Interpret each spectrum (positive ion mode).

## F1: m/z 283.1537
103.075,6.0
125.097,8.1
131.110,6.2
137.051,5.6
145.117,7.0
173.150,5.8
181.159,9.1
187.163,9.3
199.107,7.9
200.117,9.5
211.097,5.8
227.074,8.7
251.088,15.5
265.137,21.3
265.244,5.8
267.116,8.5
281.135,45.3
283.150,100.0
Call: Ion formula probably C15H23O5+. A better scan would help confirm this. tR 2.5 min.

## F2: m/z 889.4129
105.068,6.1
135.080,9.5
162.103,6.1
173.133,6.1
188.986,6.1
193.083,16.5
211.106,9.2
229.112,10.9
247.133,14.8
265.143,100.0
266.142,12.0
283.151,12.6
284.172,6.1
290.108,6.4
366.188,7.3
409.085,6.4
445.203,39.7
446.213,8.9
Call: Ion formula probably C42H65O20+. Another ion of the same compound would help confirm this. Confidence 0.64. tR 2.5 min.
Peak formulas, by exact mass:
  m/z 105.068 C8H9+
  m/z 135.080 C9H11O+
  m/z 173.133 C13H17+
  m/z 188.986 C2H5O10+
  m/z 193.083 C11H13O3+
  m/z 247.133 C15H19O3+
  m/z 265.143 C15H21O4+
  m/z 283.151 C15H23O5+

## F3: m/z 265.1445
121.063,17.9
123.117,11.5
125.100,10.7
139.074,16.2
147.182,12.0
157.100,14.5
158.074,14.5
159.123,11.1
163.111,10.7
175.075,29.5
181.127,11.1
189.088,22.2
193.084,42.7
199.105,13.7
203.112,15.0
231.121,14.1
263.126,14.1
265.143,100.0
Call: Ion formula probably C15H21O4+. tR 2.5 min.

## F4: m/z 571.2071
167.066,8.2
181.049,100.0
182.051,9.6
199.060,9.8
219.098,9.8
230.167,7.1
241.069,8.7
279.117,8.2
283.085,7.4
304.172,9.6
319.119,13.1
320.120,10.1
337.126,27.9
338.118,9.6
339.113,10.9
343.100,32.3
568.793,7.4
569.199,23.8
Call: Likely formula C26H34O14 ([M+H]+, ion C26H35O14+). A better scan would help confirm this. Confidence 0.75. tR 2.6 min.
Peak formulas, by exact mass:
  m/z 181.049 C9H9O4+
  m/z 199.060 C9H11O5+
  m/z 241.069 C11H13O6+
  m/z 279.117 C22H15+
  m/z 337.126 C17H21O7+
  m/z 343.100 C15H19O9+

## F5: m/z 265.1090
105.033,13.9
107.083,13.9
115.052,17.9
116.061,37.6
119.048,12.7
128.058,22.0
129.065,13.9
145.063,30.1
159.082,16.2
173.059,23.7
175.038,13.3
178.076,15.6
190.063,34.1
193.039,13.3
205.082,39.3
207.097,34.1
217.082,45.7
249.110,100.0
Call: Ion formula probably C14H17O5+. A better scan would help confirm this. Some main peaks are unassigned, so the spectrum may be mixed. tR 2.7 min.

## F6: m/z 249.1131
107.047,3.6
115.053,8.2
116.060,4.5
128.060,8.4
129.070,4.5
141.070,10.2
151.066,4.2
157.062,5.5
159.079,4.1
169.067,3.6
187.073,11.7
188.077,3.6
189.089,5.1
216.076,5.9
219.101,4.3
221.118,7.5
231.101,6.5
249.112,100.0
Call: Ion formula probably C14H17O4+. Confidence 0.82. tR 2.7 min.
Peak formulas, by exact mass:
  m/z 115.053 C9H7+
  m/z 129.070 C10H9+
  m/z 141.070 C11H9+
  m/z 157.062 C11H9O+ (C3H8O3 lost)
  m/z 159.079 C11H11O+ (C3H6O3 lost)
  m/z 187.073 C12H11O2+ (C2H6O2 lost)
  m/z 189.089 C12H13O2+ (C2H4O2 lost)
  m/z 219.101 C13H15O3+ (CH2O lost)
  m/z 221.118 C13H17O3+ (CO lost)
  m/z 231.101 C14H15O3+ (H2O lost)
  m/z 249.112 precursor

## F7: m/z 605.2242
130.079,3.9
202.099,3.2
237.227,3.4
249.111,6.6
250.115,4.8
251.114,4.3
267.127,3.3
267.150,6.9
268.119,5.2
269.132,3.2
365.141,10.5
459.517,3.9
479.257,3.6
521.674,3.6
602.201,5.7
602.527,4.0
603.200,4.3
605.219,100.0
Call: Ion formula probably C28H38NaO13+. A better scan would help confirm this. tR 2.7 min.

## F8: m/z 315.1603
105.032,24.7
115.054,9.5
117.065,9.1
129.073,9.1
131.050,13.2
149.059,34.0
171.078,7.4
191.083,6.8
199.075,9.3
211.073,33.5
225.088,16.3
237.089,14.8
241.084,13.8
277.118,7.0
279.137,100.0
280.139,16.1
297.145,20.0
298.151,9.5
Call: Likely formula C19H22O4 ([M+H]+, ion C19H23O4+). Confidence 0.81. tR 2.7 min.
Peak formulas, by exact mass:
  m/z 105.032 C7H5O+
  m/z 115.054 C9H7+
  m/z 131.050 C9H7O+
  m/z 149.059 C9H9O2+
  m/z 171.078 C12H11O+
  m/z 199.075 C13H11O2+
  m/z 211.073 C14H11O2+
  m/z 225.088 C15H13O2+ (C4H10O2 lost)
  m/z 237.089 C16H13O2+ (C3H10O2 lost)
  m/z 241.084 C15H13O3+ (C4H10O lost)
  m/z 279.137 C19H19O2+ (2 H2O lost)
  m/z 297.145 C19H21O3+ (H2O lost)

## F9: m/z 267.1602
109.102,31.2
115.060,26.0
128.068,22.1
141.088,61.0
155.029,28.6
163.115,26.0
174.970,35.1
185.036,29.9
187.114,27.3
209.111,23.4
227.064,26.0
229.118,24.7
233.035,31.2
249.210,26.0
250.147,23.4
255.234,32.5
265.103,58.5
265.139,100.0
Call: Ion formula probably C15H23O4+. A better scan would help confirm this. tR 2.8 min.

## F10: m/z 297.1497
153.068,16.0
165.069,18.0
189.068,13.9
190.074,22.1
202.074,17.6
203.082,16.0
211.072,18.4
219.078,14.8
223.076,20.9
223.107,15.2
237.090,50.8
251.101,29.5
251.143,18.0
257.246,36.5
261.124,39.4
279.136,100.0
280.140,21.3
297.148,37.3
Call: Ion formula probably C19H21O3+. Confidence 0.80. tR 2.8 min.
Peak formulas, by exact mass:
  m/z 153.068 C12H9+
  m/z 165.069 C13H9+
  m/z 211.072 C14H11O2+ (C5H10O lost)
  m/z 219.078 C16H11O+ (C3H10O2 lost)
  m/z 223.076 C15H11O2+ (C4H10O lost)
  m/z 237.090 C16H13O2+ (C3H8O lost)
  m/z 251.143 C18H19O+ (CH2O2 lost)
  m/z 261.124 C19H17O+ (2 H2O lost)
  m/z 279.136 C19H19O2+ (H2O lost)
  m/z 297.148 precursor

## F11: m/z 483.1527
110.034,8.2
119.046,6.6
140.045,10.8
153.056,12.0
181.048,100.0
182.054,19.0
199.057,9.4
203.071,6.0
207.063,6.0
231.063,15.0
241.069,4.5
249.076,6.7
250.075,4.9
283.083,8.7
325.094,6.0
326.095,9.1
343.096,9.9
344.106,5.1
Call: Ion formula probably C22H27O12+. Another ion of the same compound would help confirm this. Confidence 0.65. tR 2.8 min.
Peak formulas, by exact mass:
  m/z 153.056 C8H9O3+
  m/z 181.048 C9H9O4+
  m/z 199.057 C9H11O5+
  m/z 203.071 C12H11O3+
  m/z 207.063 C11H11O4+
  m/z 231.063 C13H11O4+
  m/z 241.069 C11H13O6+
  m/z 249.076 C13H13O5+
  m/z 325.094 C15H17O8+

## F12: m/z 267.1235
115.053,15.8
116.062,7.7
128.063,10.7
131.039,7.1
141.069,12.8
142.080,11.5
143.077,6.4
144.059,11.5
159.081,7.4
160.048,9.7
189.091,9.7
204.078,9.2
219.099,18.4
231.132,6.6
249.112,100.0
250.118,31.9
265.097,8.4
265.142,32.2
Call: Ion formula probably C14H19O5+. A better scan would help confirm this. Confidence 0.76. tR 2.9 min.
Peak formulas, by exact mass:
  m/z 115.053 C9H7+
  m/z 141.069 C11H9+
  m/z 159.081 C11H11O+
  m/z 189.091 C12H13O2+ (C2H6O3 lost)
  m/z 219.099 C13H15O3+ (CH4O2 lost)
  m/z 249.112 C14H17O4+ (H2O lost)

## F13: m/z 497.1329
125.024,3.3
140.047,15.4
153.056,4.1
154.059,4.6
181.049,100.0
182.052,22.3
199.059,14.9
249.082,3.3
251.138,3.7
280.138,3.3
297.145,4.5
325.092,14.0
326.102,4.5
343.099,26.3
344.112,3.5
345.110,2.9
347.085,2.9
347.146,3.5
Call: Likely formula C22H24O13 ([M+H]+, ion C22H25O13+). Class: Tannins. Confidence 0.94. tR 2.9 min.
Peak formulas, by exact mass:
  m/z 181.049 C9H9O4+
  m/z 199.059 C9H11O5+
  m/z 297.145 C19H21O3+
  m/z 325.092 C15H17O8+
  m/z 343.099 C15H19O9+
Chance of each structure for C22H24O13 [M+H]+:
  COc1cc(C(=O)OCC2OC(Oc3ccc(O)c(C(=O)O)c3)C(O)C(O)C2O)cc(OC)c1O, p=0.24
  something else, p=0.76

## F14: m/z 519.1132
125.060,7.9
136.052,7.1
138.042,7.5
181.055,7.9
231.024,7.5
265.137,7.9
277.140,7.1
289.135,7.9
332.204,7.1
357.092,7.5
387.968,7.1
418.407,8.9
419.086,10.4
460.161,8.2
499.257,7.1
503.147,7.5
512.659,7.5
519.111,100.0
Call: Ion formula probably C22H24NaO13+. Another ion of the same compound would help confirm this. tR 2.9 min.

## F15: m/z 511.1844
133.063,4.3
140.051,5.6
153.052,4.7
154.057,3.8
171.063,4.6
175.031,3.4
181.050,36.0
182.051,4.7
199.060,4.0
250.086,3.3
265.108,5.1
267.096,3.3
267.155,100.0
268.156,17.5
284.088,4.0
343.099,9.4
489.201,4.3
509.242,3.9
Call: Likely formula C24H30O12 ([M+H]+, ion C24H31O12+). Confidence 0.74. tR 3.0 min.
Peak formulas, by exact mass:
  m/z 133.063 C9H9O+
  m/z 153.052 C8H9O3+
  m/z 171.063 C8H11O4+
  m/z 181.050 C9H9O4+
  m/z 199.060 C9H11O5+
  m/z 265.108 C14H17O5+
  m/z 267.155 C15H23O4+
  m/z 343.099 C15H19O9+

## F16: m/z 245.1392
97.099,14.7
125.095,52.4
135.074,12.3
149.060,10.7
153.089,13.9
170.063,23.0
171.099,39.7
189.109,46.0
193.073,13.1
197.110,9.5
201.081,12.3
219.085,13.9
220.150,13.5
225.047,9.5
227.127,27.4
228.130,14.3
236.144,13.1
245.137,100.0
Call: A weak lead: MG 9:1;O2, C12H22O6, [M+H-H2O]+. Confidence 0.50. tR 3.0 min.
Peak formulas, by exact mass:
  m/z 97.099 C7H13+
  m/z 125.095 C8H13O+
  m/z 149.060 C9H9O2+ (C3H12O3 lost)
  m/z 153.089 C9H13O2+ (C3H8O3 lost)
  m/z 171.099 C9H15O3+ (C3H6O2 lost)
  m/z 189.109 C9H17O4+ (C3H4O lost)
  m/z 227.127 C12H19O4+ (H2O lost)
  m/z 245.137 precursor

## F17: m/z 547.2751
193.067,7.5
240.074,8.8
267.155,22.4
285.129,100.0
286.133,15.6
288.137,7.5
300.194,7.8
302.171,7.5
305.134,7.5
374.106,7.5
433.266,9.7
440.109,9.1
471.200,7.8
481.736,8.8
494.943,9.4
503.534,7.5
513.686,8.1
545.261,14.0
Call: Ion formula probably C24H44NaO12+. Another ion of the same compound would help confirm this. Confidence 0.62. tR 3.0 min.

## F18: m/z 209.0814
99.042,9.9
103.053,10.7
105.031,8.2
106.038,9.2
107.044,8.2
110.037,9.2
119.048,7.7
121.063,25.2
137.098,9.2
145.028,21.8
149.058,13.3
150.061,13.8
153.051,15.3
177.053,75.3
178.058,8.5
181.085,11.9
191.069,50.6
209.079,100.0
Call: Likely formula C11H12O4 ([M+H]+, ion C11H13O4+). Confidence 0.89. tR 3.0 min.
Peak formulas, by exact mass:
  m/z 99.042 C5H7O2+
  m/z 103.053 C8H7+
  m/z 105.031 C7H5O+
  m/z 119.048 C8H7O+ (C3H6O3 lost)
  m/z 121.063 C8H9O+ (C3H4O3 lost)
  m/z 145.028 C9H5O2+ (C2H8O2 lost)
  m/z 149.058 C9H9O2+ (C2H4O2 lost)
  m/z 177.053 C10H9O3+ (CH4O lost)
  m/z 181.085 C10H13O3+ (CO lost)
  m/z 191.069 C11H11O3+ (H2O lost)
  m/z 209.079 precursor
Chance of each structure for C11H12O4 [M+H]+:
  Sinapaldehyde, COc1cc(C=CC=O)cc(OC)c1O, p=0.13
  something else, p=0.87

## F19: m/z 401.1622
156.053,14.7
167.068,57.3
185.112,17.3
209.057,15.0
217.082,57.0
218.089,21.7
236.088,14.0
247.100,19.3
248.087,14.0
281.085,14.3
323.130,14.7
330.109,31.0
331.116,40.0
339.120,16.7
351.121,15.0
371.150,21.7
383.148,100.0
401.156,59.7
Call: Ion formula probably C22H25O7+. A better scan would help confirm this. Confidence 0.79. tR 3.0 min.
Peak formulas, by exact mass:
  m/z 167.068 C9H11O3+
  m/z 209.057 C14H9O2+
  m/z 217.082 C13H13O3+
  m/z 323.130 C20H19O4+ (C2H6O3 lost)
  m/z 331.116 C18H19O6+ (C4H6O lost)
  m/z 339.120 C20H19O5+ (C2H6O2 lost)
  m/z 351.121 C21H19O5+ (CH6O2 lost)
  m/z 371.150 C21H23O6+ (CH2O lost)
  m/z 383.148 C22H23O6+ (H2O lost)
Chance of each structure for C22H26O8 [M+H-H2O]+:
  syringaresinol, COc1cc(C2OCC3C(c4cc(OC)c(O)c(OC)c4)OCC23)cc(OC)c1O, p=0.41
  something else, p=0.59

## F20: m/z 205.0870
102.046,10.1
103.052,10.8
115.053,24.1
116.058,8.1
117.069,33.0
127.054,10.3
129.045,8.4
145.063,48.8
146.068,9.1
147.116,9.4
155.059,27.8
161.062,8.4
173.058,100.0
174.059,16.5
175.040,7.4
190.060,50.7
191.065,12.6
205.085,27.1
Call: Ion formula probably C12H13O3+. Confidence 0.61. tR 3.0 min.
Peak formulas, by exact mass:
  m/z 103.052 C8H7+
  m/z 115.053 C9H7+ (C3H6O3 lost)
  m/z 117.069 C9H9+ (C3H4O3 lost)
  m/z 127.054 C10H7+ (C2H6O3 lost)
  m/z 145.063 C10H9O+ (C2H4O2 lost)
  m/z 173.058 C11H9O2+ (CH4O lost)
  m/z 205.085 precursor

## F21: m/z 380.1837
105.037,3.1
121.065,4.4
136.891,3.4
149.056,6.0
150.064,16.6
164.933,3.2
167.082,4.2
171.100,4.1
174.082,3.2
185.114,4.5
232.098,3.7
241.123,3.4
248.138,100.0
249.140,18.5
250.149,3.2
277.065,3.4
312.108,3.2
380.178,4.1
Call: [M+H]+ of C18H25N3O6, probably CCCCCC(=O)Cc1cnc2ccn(C3OC(CO)C(O)C3O)c(=O)n12. Class: Pyrimidine nucleosides. Confidence 0.73. tR 3.1 min.
Peak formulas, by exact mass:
  m/z 121.065 C8H9O+
  m/z 149.056 C4H9N2O4+
  m/z 150.064 C7H8N3O+
  m/z 167.082 C8H11N2O2+
  m/z 171.100 C9H15O3+
  m/z 248.138 C13H18N3O2+ from *n1ccc2ncc(CC(=O)CCCCC)n2c1=O
  m/z 380.178 precursor
Chance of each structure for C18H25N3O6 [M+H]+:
  CCCCCC(=O)Cc1cnc2ccn(C3OC(CO)C(O)C3O)c(=O)n12, p=0.73
  something else, p=0.27

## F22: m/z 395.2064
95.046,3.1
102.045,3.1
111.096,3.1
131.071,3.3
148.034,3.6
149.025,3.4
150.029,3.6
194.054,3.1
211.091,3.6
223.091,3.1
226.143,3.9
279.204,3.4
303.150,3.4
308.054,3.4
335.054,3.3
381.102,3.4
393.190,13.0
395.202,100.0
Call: Ion formula probably C19H32NaO7+. Another ion of the same compound would help confirm this. tR 3.1 min.

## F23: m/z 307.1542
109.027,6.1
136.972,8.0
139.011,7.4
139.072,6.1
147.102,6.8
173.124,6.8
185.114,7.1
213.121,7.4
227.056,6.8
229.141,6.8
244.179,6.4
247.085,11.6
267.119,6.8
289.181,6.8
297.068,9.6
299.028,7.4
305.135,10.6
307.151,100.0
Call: Ion formula probably C15H24NaO5+. Another ion of the same compound would help confirm this. tR 3.1 min.

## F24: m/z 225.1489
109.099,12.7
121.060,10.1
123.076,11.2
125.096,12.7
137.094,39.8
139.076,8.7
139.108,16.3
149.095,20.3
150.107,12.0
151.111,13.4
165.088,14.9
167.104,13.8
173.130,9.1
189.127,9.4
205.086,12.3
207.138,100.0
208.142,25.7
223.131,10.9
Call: Ion formula probably C13H21O3+. Confidence 0.83. tR 3.1 min.
Peak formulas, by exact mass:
  m/z 125.096 C8H13O+
  m/z 137.094 C9H13O+ (C4H8O2 lost)
  m/z 139.076 C8H11O2+ (C5H10O lost)
  m/z 149.095 C10H13O+ (C3H8O2 lost)
  m/z 151.111 C10H15O+ (C3H6O2 lost)
  m/z 167.104 C10H15O2+ (C3H6O lost)
  m/z 189.127 C13H17O+ (2 H2O lost)
  m/z 207.138 C13H19O2+ (H2O lost)
Chance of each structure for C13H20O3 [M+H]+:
  Annuionone A, CC(=O)CCC1C2(C)COC1(C)CC(=O)C2, p=0.10
  something else, p=0.90

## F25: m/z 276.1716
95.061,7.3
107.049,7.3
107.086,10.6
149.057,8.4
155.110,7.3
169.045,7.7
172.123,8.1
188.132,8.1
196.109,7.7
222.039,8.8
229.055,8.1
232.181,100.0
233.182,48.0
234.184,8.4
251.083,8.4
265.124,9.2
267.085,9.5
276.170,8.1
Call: Ion formula probably C15H22N3O2+. A better scan would help confirm this. Confidence 0.90. tR 3.2 min.
Peak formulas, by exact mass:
  m/z 95.061 C5H7N2+
  m/z 107.049 C7H7O+
  m/z 107.086 C8H11+
  m/z 232.181 C14H22N3+ (CO2 lost)
  m/z 276.170 precursor
Chance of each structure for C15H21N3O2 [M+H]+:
  CCCCCc1cccn1C(Cc1cnc[nH]1)C(=O)O (in silico), p=0.10
  something else, p=0.90

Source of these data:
Source: Homo sapiens
Acquired on: maXis
Material: skin swab
Title: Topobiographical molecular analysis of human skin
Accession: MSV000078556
